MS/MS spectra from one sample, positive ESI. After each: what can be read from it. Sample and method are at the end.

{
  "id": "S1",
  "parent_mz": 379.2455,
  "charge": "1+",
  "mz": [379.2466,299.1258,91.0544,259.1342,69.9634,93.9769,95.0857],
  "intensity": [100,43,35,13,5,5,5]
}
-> Fragments with one fitting formula: 95.0857 C7H11+, 91.0544 C7H7+. Elutes at 207 s.

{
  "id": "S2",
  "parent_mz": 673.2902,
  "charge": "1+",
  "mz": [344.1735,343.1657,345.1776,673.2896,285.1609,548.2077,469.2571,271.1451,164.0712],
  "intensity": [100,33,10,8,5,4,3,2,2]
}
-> Tentative formulas, best first: C41H41N2O7+ (score 0.11, explains 81%). Elutes at 204 s.

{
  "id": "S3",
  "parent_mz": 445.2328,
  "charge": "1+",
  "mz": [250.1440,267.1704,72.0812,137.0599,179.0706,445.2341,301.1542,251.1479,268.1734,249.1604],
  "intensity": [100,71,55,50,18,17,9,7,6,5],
  "label": ["C14H20NO3+ (loss of C10H13NO3)","C14H23N2O3+ (loss of C10H10O3)","C4H10N+","C8H9O2+","C10H11O3+","C24H33N2O6+ (precursor)","C17H21N2O3+ (loss of C7H12O3)","","","C14H21N2O2+ (loss of C10H12O4)"]
}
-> [M+H]+ of C24H32N2O6; best candidate, uncertain: JBIR-94, COc1cc(CCC(=O)NCCCCNC(=O)CCc2ccc(O)c(OC)c2)ccc1O. (p = 0.70). Elutes at 203 s.
Candidates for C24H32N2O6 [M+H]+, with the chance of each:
- JBIR-94, COc1cc(CCC(=O)NCCCCNC(=O)CCc2ccc(O)c(OC)c2)ccc1O: 70%
- something else: 30%

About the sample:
Source: Rattus norvegicus
Acquired on: Q Exactive
Preparation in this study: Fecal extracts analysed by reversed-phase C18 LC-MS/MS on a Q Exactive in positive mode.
Sample: material: feces; treatment: prebiotic diet; setting: normal light-dark cycle
Dataset: ONR Primary - Rat - fecal
Accession: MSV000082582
